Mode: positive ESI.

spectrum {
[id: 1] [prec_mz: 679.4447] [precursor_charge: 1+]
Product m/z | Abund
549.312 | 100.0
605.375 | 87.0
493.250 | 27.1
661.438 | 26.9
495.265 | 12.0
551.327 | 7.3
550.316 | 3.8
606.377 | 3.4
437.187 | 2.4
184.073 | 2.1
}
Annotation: Losses from the precursor: H2O to 661.438. Candidate ion formulas, none certain: C44H59N2O4+ 0.23. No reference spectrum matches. Observed at 3002 s.

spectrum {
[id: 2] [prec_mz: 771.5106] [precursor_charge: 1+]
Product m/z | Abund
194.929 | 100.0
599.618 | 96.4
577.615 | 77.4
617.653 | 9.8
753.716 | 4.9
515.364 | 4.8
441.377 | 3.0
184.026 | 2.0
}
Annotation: Tentative composition C40H77NaO10P+. This ion alone may not settle the call. Much of the strong signal is not assigned to this ion. Observed at 2998 s.

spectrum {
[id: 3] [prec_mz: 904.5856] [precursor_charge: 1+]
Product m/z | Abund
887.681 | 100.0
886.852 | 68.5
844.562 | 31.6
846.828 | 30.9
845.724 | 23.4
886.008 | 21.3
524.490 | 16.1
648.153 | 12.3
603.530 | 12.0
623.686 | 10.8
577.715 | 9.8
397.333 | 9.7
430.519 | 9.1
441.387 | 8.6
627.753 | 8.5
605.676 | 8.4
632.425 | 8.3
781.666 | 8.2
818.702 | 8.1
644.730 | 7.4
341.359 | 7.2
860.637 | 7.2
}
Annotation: Tentative composition C47H87NO13P+. A better scan would help confirm this. Much of the strong signal is not assigned to this ion. Observed at 3002 s.

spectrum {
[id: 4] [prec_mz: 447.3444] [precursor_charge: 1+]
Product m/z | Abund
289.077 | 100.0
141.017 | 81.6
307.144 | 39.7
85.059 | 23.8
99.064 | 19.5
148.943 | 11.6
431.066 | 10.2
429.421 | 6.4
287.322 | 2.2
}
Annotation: Tentative composition C28H47O4+. A better scan would help confirm this. Much of the strong signal is not assigned to this ion. Observed at 2995 s.

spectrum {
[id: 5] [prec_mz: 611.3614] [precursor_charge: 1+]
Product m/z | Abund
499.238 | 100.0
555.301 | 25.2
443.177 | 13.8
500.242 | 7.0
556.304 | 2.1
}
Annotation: Tentative composition C40H52O3P+. Observed at 2996 s.
Annotated peaks: 555.301 C36H44O3P+ | 499.238 C32H36O3P+ | 443.177 C28H28O3P+
Chance of each structure for C40H51O3P [M+H]+: CC(C)(C)c1ccc(OP(Oc2ccc(-c3ccccc3)cc2)Oc2ccc(C(C)(C)C)cc2C(C)(C)C)c(C(C)(C)C)c1 (in silico), p=0.10 | something else, p=0.90

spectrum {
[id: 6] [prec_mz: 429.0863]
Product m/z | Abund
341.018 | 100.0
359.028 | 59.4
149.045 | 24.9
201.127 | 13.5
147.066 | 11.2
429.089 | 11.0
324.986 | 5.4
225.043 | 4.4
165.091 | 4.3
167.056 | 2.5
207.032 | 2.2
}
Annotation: Likely siloxane background ion. Observed at 2992 s.

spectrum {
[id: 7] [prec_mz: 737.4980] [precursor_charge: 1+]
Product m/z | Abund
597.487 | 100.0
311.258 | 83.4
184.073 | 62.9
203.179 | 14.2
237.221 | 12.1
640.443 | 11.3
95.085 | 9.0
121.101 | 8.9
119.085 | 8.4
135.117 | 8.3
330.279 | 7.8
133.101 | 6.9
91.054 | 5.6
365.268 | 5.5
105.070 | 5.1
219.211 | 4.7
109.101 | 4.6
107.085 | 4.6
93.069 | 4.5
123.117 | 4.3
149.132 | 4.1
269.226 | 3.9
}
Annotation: Low-mass fragments fit 135.117 C10H15+, 133.101 C10H13+, 121.101 C9H13+, 119.085 C9H11+, 105.070 C8H9+, 95.085 C7H11+, 91.054 C7H7+. No confident formula. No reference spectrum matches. Observed at 3003 s.

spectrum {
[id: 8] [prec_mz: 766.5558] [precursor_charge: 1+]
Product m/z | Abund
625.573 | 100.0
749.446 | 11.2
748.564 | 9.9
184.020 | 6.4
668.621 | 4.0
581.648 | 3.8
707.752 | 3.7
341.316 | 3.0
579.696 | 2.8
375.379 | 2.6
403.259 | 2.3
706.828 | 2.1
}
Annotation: Tentative composition C40H81NO10P+. A better scan would help confirm this. Observed at 2989 s.

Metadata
Source: Homo sapiens
MS platform: LTQ Orbitrap Velos
Material: Calu-3 2B4 cells
Time: 18 hours
Treatment: mock infection
Method: lipidomics, positive mode
Dataset: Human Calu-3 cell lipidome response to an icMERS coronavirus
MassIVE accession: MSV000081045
